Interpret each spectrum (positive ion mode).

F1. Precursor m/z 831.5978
	157.089	11
	373.268	10
	381.315	14 (C27H41O+)
	395.292	12 (C27H39O2+)
	399.325	16 (C27H43O2+)
	413.303	100 (C27H41O3+)
	414.307	33
	417.343	11
	431.313	58 (C27H43O4+)
	432.316	22
-> Best ion formula, uncertain: C49H83O10+. Confidence 0.52. Eluted at 5.1 min.

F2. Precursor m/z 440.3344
	109.102	19 (C8H13+)
	127.110	23 (C8H15O+)
	135.117	17 (C10H15+)
	144.102	22
	153.128	13 (C10H17O+)
	155.143	24 (C10H19O+)
	169.121	42
	251.236	11 (C17H31O+)
	279.229	37
	440.334	100 (C25H46NO5+ (precursor))
-> Best ion formula, uncertain: C25H46NO5+. Another ion of the same compound would help confirm this. Confidence 0.78. Eluted at 5.2 min.

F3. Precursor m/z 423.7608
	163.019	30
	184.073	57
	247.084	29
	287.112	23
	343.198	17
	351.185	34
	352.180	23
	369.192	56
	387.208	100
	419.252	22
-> Formula: undetermined. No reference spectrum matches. Eluted at 6.8 min.

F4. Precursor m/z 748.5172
	184.074	100
	277.214	7 (C18H29O2+)
	313.270	11
	467.374	14 (C28H51O5+)
	507.402	10 (C31H55O5+)
	563.437	11 (C34H59O6+)
	567.396	12
	589.488	12 (C37H65O5+)
	591.492	7 (C37H68O3P+)
	691.395	9
-> A weak lead: PS 33:1, C39H74NO10P, [M+H]+. A better scan would help confirm this. Confidence 0.70. Eluted at 7.5 min.

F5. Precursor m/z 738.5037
	164.008	30
	184.074	17
	201.159	17
	313.274	67 (C19H37O3+)
	314.271	18 (C18H36NO3+)
	328.263	17 (C22H34NO+)
	595.469	21
	597.487	100
	598.488	42
	599.496	18
-> Ion formula C41H73NO8P+; adduct and structure open. Likely class: Glycerophospholipids. Confidence 0.96. Eluted at 9.0 min.

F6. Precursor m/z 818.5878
	167.057	12 (C5H11O6+)
	184.073	100
	239.093	26 (C12H15O5+)
	285.005	8
	299.056	22
	300.063	11
	355.065	25
	356.071	10
	359.028	8
	639.493	18
-> A weak lead: PC 36:2;O2, C44H84NO10P, [M+H]+. Confidence 0.66. Eluted at 9.2 min.

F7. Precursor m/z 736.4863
	120.965	44
	164.008	100 (C2H8NNaO4P+)
	184.077	29
	226.952	87
	573.490	44
	574.491	25
	595.464	74
	596.467	27
	599.508	51
	736.492	28 (C39H72NNaO8P+ (precursor))
-> Best ion formula, uncertain: C39H72NNaO8P+. Likely class: Glycerophospholipids. Confidence 0.76. Eluted at 12.2 min.

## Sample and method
Source given for the study: animalia
Acquired on: maXis
Preparation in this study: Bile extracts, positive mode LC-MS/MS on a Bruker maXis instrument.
Method: positive mode LC-MS/MS, maXis
Material: bile
Dataset: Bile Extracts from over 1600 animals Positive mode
